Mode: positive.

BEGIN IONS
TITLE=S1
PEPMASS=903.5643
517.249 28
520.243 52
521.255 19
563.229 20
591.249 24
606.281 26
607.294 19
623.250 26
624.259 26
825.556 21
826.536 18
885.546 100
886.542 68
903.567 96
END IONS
Losses from the precursor: NH3 to 886.542. Tentative composition C55H75N4O7+. The call may need more than this one scan. Estimated probability 0.65. It comes off at 645 s.
Possible structures for C55H74N4O7 [M+H]+ (probability): C=Cc1c(C)c2cc3nc(c4c5nc(cc6[nH]c(cc1[nH]2)c(C)c6CC)C(C)=C5C(=O)OC4(O)C(=O)OC)C(CCC(=O)OCC=C(C)CCCC(C)CCCC(C)CCCC(C)C)C3C, p=0.07; CCC1=C(C)C2=NC1=CC1=C(C)C3=C(O)C(O)(C(=O)OC)C(=C4NC(=CC5=NC(=C2)C(C(C)=O)=C5C)C(C)C4CCC(=O)OCC=C(C)CCCC(C)CCCC(C)CCCC(C)C)C3=N1, p=0.03; other, p=0.90

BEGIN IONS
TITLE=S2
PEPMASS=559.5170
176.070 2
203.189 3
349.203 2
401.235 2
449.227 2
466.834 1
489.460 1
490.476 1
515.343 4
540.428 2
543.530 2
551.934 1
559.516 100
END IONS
The ion is C34H68N2NaO2+. This ion alone may not settle the call. It comes off at 626 s.

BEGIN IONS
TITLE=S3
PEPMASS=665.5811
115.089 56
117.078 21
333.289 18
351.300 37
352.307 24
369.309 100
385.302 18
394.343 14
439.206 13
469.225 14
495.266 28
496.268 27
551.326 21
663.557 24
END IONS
Tentative composition C40H77N2O5+. It comes off at 630 s.

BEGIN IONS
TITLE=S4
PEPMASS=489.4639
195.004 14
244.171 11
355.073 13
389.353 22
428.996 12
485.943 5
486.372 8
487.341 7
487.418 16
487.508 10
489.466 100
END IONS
Tentative composition C31H62NaO2+. This ion alone may not settle the call. It comes off at 624 s.

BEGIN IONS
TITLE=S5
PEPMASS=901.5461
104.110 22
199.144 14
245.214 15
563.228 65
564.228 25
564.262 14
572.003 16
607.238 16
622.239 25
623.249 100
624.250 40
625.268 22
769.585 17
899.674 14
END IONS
Tentative composition C55H73N4O7+. Estimated probability 0.54. It comes off at 632 s.
Possible structures for C55H72N4O7 [M+H]+ (probability): C=Cc1c(C)c2cc3nc(c4c5[nH]c(cc6nc(cc1[nH]2)C(C=O)=C6CC)c(C)c5C(=O)C4(O)C(=O)OC)C(CCC(=O)OCC=C(C)CCCC(C)CCCC(C)CCCC(C)C)C3C, p=0.13; C=CC1=C(C)C2=NC1=CC1=NC(=C(CC)C1=CO)C=c1[nH]c3c(c1C)C(=O)C(O)(C(=O)OC)C=3C1=NC(=C2)C(C)C1CCC(=O)OCC=C(C)CCCC(C)CCCC(C)CCCC(C)C, p=0.04; other, p=0.83

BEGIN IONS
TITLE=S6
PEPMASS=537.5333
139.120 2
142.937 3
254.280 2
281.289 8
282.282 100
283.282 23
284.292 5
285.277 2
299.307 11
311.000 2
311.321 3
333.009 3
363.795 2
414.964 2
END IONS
The ion is C34H69N2O2+. This scan alone may not settle the call. It comes off at 627 s.

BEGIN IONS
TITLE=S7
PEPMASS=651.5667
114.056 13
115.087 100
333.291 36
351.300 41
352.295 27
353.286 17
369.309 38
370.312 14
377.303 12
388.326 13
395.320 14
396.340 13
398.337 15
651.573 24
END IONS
Fragments: 351.300 C21H39N2O2+, 115.087 C5H11N2O+. Tentative composition C39H75N2O5+. Estimated probability 0.57. It comes off at 625 s.
Possible structures for C39H74N2O5 [M+H]+ (probability): CCCCCCCCC=CCCCCCCCC(=O)OC(CCCCCCCC)CCCCCCC(=O)NC(CCCN)C(=O)O, p=0.18; CCCCCCC=CCCCCCCCC(=O)OC(CCCCCCCCC)CCCCCCCC(=O)NC(CCCN)C(=O)O, p=0.04; other, p=0.78

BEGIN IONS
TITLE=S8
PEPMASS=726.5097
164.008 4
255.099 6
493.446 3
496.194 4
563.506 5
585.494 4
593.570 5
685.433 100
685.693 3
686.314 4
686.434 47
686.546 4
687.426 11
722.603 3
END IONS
Tentative composition C38H74NNaO8P+. This scan alone may not settle the call. Much of the strong signal is not assigned to this ion. It comes off at 632 s.

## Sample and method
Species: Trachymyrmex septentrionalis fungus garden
MS platform: maXis
Preparation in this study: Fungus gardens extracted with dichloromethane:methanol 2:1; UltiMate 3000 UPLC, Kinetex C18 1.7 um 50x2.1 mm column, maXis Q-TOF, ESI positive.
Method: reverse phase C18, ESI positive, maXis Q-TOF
Latitude and longitude as deposited: 35.86 N, 78.76 W
Material: fungus garden
Extract: dichloromethane-methanol 2:1
Data set: IIN - Fungus-growing T. septentrionalis Gardens Extracts LC-MS/MS
Repository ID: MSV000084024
